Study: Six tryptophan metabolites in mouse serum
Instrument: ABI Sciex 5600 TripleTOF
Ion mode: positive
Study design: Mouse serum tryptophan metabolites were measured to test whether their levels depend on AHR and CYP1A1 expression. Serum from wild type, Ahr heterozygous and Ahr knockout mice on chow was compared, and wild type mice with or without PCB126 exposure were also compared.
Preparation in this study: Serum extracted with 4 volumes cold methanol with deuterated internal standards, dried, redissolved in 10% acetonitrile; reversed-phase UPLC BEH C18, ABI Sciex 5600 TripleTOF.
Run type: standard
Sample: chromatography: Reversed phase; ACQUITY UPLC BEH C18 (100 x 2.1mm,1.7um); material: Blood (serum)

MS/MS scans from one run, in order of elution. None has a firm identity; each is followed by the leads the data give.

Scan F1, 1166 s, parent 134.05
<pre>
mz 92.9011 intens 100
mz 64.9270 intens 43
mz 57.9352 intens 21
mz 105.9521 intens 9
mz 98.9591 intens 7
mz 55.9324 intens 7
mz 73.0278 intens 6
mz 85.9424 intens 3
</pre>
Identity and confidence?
Reads as inorganic or metal-containing ion.

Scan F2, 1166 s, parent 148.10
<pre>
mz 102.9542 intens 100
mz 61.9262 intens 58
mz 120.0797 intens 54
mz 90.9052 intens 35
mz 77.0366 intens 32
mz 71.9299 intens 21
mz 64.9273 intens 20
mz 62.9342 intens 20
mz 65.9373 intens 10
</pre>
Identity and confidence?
Reads as inorganic or metal-containing ion.

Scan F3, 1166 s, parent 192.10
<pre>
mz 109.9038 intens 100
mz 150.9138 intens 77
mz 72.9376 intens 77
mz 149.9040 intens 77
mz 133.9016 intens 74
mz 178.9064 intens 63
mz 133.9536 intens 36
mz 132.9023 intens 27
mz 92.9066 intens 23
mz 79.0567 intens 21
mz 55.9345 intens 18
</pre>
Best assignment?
Reads as inorganic or metal-containing ion. A better scan would help confirm this.

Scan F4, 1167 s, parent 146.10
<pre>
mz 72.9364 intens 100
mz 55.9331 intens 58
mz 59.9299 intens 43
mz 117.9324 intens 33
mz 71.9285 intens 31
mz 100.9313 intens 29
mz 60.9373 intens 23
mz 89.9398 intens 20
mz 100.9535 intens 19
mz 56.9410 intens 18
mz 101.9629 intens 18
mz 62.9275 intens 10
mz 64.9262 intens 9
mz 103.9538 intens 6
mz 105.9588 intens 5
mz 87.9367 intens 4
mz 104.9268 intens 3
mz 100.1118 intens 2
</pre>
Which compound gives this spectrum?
Reads as inorganic or metal-containing ion.

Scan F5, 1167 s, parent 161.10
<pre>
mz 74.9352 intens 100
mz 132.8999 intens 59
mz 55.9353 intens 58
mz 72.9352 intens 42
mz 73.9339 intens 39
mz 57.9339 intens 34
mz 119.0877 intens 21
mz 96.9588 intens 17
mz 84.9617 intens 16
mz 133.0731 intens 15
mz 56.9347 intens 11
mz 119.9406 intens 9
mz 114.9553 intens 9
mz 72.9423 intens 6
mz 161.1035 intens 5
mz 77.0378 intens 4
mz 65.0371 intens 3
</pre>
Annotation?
Reads as inorganic or metal-containing ion.

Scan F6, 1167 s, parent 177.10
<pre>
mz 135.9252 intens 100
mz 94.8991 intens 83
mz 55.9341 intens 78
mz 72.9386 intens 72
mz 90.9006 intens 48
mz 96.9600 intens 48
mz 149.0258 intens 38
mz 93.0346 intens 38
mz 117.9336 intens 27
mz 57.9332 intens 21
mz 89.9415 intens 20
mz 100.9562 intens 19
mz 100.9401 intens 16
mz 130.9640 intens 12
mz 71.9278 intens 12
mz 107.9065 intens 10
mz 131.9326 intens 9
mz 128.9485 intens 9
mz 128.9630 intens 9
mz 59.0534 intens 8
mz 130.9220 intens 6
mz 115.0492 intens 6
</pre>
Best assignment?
Reads as inorganic or metal-containing ion. A better scan would help confirm this.

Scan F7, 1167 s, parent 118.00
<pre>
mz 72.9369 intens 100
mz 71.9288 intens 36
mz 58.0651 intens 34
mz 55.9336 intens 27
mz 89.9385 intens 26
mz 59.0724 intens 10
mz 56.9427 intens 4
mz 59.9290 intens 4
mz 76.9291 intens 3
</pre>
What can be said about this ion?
Reads as inorganic or metal-containing ion.

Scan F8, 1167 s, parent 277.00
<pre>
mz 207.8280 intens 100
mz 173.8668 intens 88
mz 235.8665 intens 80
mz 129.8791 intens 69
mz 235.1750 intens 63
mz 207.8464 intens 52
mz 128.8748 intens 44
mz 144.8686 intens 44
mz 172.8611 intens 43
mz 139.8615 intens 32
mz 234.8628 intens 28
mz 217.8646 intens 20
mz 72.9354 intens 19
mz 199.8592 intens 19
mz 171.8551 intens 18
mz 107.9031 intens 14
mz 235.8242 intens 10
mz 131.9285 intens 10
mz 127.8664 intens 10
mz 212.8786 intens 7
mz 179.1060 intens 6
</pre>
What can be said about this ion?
Reads as inorganic or metal-containing ion. A better scan would help confirm this.

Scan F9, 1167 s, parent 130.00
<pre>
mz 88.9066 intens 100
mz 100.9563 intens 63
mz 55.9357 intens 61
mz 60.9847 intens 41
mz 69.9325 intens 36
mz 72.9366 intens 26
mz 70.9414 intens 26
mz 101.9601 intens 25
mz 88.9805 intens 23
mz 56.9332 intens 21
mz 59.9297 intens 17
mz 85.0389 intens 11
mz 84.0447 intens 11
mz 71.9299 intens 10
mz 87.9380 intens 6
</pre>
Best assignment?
Reads as inorganic or metal-containing ion.

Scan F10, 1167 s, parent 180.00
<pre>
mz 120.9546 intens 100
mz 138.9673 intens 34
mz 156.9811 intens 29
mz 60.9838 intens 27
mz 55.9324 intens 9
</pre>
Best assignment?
Reads as inorganic or metal-containing ion. A better scan would help confirm this.

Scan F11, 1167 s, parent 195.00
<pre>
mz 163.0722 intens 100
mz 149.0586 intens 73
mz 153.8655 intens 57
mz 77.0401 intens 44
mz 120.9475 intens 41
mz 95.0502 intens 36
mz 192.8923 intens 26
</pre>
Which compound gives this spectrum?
Reads as inorganic or metal-containing ion. A better scan would help confirm this.

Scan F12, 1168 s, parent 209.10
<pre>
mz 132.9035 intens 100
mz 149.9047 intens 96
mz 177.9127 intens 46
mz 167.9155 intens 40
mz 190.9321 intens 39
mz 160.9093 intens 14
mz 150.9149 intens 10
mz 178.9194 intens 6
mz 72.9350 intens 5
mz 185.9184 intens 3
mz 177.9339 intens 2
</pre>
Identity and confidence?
Reads as inorganic or metal-containing ion.

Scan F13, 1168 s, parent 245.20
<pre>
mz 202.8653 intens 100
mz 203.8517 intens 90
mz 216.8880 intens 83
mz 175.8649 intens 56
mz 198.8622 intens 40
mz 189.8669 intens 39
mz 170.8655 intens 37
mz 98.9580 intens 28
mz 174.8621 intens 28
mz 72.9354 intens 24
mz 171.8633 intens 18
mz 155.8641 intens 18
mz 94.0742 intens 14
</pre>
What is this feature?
Reads as inorganic or metal-containing ion. A better scan would help confirm this.

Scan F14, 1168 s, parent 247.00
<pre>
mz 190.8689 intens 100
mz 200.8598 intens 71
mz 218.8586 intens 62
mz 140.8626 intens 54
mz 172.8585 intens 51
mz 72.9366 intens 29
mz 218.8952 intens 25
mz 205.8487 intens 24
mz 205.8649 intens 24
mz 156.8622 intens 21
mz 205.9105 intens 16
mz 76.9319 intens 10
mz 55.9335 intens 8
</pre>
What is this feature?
Reads as inorganic or metal-containing ion.

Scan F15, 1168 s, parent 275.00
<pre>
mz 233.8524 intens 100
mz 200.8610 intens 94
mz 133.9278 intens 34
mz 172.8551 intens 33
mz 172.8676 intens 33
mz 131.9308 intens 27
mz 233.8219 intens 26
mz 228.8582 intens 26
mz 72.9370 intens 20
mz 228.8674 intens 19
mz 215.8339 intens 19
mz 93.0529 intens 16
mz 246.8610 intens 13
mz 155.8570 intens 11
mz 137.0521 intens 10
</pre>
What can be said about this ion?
Reads as inorganic or metal-containing ion. A better scan would help confirm this.

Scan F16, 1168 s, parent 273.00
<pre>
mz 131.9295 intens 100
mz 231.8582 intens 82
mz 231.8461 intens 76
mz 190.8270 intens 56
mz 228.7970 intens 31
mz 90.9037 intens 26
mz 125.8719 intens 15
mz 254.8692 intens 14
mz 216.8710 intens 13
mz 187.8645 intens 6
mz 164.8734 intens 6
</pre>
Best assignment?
Reads as inorganic or metal-containing ion.

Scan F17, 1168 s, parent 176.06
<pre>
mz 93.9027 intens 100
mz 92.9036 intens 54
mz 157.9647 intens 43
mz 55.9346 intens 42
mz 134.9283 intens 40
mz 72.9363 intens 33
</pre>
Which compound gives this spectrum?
Reads as inorganic or metal-containing ion. A better scan would help confirm this.

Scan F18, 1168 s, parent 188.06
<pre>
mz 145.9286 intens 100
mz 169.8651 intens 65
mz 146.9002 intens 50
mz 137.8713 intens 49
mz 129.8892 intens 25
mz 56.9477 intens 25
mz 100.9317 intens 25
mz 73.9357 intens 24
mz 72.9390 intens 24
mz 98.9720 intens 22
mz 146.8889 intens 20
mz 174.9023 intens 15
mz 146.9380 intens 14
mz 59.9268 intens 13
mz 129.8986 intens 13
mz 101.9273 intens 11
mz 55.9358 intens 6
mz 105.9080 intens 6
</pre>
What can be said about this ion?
Reads as inorganic or metal-containing ion. A better scan would help confirm this.

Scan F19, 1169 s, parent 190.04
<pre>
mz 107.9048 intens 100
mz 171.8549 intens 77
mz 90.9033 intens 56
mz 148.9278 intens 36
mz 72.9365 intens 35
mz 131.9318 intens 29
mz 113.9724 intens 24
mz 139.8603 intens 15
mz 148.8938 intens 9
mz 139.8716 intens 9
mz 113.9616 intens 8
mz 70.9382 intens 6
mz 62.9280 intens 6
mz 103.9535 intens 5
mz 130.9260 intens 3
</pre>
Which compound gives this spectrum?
Reads as inorganic or metal-containing ion.

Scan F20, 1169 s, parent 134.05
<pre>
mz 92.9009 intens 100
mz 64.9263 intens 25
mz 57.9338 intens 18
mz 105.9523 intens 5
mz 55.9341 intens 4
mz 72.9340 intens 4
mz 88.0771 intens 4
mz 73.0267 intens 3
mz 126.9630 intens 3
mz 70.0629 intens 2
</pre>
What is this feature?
Reads as inorganic or metal-containing ion.

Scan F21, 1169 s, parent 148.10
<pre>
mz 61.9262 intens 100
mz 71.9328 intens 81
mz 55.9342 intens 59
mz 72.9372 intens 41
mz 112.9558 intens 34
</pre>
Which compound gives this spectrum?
Reads as inorganic or metal-containing ion. A better scan would help confirm this.

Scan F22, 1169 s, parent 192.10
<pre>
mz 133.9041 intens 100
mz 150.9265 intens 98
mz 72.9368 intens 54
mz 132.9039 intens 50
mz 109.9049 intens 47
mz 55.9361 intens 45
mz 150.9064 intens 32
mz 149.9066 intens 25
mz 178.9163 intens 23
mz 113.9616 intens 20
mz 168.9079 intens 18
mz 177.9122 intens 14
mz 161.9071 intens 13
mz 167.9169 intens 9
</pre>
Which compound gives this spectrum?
Reads as inorganic or metal-containing ion.
